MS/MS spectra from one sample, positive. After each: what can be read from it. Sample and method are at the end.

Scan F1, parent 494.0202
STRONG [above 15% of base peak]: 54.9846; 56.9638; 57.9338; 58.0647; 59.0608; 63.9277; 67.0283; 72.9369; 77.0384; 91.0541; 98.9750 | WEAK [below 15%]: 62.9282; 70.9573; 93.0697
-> Likely inorganic or metal-containing ion. This scan alone may not settle the call. Confidence 0.78. Elutes at 1403 s.

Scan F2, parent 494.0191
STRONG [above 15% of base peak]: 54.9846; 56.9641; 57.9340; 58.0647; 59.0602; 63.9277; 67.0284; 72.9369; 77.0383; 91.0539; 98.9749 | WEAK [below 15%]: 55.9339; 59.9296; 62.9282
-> Likely inorganic or metal-containing ion. This scan alone may not settle the call. Confidence 0.78. Elutes at 1405 s.

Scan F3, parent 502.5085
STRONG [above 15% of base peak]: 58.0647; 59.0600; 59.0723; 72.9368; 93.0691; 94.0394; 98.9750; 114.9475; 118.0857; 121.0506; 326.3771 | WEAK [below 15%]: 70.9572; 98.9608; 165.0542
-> Likely inorganic or metal-containing ion. This scan alone may not settle the call. Confidence 0.66. Elutes at 1406 s.

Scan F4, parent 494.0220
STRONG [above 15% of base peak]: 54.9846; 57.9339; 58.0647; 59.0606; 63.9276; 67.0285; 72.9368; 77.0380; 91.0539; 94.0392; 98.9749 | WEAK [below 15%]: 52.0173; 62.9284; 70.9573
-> Low-mass fragments fit 91.0539 C7H7+, 59.0606 C2H7N2+, 58.0647 C3H8N+. Often a marker: 91.0539 (benzyl or tropylium); isomers are possible. Formula: undetermined. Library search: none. Elutes at 1406 s.

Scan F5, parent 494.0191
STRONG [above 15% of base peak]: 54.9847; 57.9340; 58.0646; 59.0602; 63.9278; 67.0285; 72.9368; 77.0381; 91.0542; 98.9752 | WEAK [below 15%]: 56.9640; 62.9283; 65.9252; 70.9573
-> Likely inorganic or metal-containing ion. This scan alone may not settle the call. Confidence 0.78. Elutes at 1407 s.

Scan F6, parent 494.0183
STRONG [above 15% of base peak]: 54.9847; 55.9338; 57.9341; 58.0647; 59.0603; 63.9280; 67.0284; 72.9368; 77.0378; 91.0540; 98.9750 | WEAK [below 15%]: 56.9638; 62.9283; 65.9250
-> Likely inorganic or metal-containing ion. This scan alone may not settle the call. Confidence 0.71. Elutes at 1408 s.

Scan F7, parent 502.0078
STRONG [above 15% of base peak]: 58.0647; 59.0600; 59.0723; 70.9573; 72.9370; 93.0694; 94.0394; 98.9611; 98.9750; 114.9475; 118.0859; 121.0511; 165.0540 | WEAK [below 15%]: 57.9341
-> Low-mass fragments fit 118.0859 C5H12NO2+, 59.0600 C2H7N2+. Formula: undetermined. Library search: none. Elutes at 1408 s.

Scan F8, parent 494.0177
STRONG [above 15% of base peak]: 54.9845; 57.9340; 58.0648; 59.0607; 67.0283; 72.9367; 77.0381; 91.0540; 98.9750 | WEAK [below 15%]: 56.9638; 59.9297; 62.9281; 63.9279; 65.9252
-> Low-mass fragments fit 91.0540 C7H7+, 59.0607 C2H7N2+, 58.0648 C3H8N+. Often a marker: 91.0540 (benzyl or tropylium); isomers are possible. Formula: undetermined. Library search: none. Elutes at 1409 s.

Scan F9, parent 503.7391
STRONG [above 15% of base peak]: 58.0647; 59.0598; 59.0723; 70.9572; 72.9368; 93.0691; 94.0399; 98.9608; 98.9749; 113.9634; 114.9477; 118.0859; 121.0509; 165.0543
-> Low-mass fragments fit 94.0399 C4H4N3+, 58.0647 C3H8N+. Formula: undetermined. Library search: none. Elutes at 1410 s.

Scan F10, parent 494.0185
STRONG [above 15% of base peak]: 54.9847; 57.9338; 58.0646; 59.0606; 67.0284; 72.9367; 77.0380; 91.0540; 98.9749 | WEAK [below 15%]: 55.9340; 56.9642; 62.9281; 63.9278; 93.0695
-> Likely inorganic or metal-containing ion. This scan alone may not settle the call. Confidence 0.65. Elutes at 1410 s.

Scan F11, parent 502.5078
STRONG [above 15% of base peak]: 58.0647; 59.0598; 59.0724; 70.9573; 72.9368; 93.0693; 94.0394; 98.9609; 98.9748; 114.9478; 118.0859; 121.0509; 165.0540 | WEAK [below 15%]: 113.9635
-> Likely inorganic or metal-containing ion. Confidence 0.80. Elutes at 1411 s.

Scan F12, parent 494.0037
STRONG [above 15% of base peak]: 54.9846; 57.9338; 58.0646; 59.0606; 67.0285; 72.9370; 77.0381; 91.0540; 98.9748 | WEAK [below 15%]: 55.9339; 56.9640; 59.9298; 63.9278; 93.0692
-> Likely inorganic or metal-containing ion. This scan alone may not settle the call. Confidence 0.54. Elutes at 1411 s.

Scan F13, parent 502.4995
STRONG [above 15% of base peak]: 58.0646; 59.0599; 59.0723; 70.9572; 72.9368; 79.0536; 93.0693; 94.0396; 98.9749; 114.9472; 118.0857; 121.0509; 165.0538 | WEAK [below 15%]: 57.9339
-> Low-mass fragments fit 94.0396 C4H4N3+. Formula: undetermined. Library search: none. Elutes at 1412 s.

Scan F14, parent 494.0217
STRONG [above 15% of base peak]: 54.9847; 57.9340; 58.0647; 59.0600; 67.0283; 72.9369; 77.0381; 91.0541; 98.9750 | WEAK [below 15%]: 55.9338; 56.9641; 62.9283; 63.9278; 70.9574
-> Low-mass fragments fit 91.0541 C7H7+, 59.0600 C2H7N2+. Often a marker: 91.0541 (benzyl or tropylium); isomers are possible. Formula: undetermined. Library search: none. Elutes at 1412 s.

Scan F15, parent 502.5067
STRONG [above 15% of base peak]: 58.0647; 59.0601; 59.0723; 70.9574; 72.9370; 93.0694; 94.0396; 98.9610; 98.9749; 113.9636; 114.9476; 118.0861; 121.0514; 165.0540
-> Likely inorganic or metal-containing ion. Confidence 0.80. Elutes at 1412 s.

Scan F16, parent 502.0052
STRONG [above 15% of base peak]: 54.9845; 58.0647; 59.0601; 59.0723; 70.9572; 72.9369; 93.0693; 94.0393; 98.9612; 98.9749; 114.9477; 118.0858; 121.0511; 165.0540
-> Likely inorganic or metal-containing ion. This scan alone may not settle the call. Confidence 0.76. Elutes at 1413 s.

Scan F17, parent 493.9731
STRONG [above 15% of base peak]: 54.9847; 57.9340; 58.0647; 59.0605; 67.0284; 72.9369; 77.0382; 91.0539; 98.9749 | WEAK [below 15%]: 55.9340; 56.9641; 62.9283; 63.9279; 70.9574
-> Low-mass fragments fit 91.0539 C7H7+, 77.0382 C6H5+, 59.0605 C2H7N2+. Often a marker: 91.0539 (benzyl or tropylium); isomers are possible. Formula: undetermined. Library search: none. Elutes at 1413 s.

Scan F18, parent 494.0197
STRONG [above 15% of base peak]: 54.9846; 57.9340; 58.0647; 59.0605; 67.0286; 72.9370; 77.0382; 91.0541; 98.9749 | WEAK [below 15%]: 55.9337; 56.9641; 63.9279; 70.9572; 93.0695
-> Likely inorganic or metal-containing ion. This scan alone may not settle the call. Confidence 0.78. Elutes at 1416 s.

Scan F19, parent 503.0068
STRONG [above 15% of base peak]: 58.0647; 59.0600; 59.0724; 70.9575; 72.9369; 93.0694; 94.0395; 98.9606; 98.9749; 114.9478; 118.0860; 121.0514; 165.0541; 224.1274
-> Likely inorganic or metal-containing ion. Confidence 0.80. Elutes at 1416 s.

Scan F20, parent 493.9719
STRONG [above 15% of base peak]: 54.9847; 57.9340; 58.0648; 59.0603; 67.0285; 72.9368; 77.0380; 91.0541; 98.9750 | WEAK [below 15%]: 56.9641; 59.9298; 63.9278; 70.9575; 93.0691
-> Low-mass fragments fit 91.0541 C7H7+, 59.0603 C2H7N2+, 58.0648 C3H8N+. Often a marker: 91.0541 (benzyl or tropylium); isomers are possible. Formula: undetermined. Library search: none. Elutes at 1416 s.

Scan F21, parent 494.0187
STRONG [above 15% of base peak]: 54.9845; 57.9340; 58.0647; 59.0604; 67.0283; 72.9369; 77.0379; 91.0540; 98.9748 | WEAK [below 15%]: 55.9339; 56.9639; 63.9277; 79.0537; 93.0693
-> Likely inorganic or metal-containing ion. This scan alone may not settle the call. Confidence 0.77. Elutes at 1417 s.

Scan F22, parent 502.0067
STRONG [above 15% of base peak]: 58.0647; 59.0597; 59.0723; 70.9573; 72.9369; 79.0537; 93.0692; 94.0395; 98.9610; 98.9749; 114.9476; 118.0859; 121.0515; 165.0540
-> Likely inorganic or metal-containing ion. This scan alone may not settle the call. Confidence 0.78. Elutes at 1418 s.

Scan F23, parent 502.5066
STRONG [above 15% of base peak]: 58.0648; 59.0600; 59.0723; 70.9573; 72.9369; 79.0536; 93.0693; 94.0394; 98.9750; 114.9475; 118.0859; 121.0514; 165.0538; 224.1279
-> Likely inorganic or metal-containing ion. Confidence 0.80. Elutes at 1418 s.

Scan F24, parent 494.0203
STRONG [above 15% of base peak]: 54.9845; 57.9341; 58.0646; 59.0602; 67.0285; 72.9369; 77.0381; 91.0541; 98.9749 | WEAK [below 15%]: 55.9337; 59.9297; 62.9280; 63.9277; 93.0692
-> Likely inorganic or metal-containing ion. This scan alone may not settle the call. Confidence 0.78. Elutes at 1419 s.

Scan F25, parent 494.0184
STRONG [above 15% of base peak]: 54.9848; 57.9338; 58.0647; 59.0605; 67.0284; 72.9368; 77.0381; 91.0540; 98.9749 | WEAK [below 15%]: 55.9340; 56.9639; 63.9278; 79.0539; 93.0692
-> Likely inorganic or metal-containing ion. This scan alone may not settle the call. Confidence 0.71. Elutes at 1419 s.

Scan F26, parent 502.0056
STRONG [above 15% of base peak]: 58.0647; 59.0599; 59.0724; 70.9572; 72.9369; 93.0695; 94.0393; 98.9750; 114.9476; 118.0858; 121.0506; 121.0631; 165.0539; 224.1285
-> Likely inorganic or metal-containing ion. This scan alone may not settle the call. Confidence 0.78. Elutes at 1420 s.

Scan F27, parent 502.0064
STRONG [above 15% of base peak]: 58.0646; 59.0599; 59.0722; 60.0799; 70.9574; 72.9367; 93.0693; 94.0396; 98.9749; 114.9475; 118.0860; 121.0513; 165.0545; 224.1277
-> Likely inorganic or metal-containing ion. This scan alone may not settle the call. Confidence 0.78. Elutes at 1421 s.

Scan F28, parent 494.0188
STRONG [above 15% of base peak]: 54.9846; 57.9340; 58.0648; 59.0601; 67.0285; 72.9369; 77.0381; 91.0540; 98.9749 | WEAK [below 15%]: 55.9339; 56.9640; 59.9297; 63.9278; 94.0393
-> Likely inorganic or metal-containing ion. This scan alone may not settle the call. Confidence 0.77. Elutes at 1422 s.

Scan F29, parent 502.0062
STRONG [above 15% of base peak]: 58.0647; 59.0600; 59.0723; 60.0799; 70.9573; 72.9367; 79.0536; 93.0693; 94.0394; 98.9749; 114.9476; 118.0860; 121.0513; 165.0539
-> Likely inorganic or metal-containing ion. This scan alone may not settle the call. Confidence 0.78. Elutes at 1423 s.

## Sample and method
Organism listed for the study: Water
Sample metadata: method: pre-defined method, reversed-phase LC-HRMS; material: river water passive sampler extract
Tags: Network
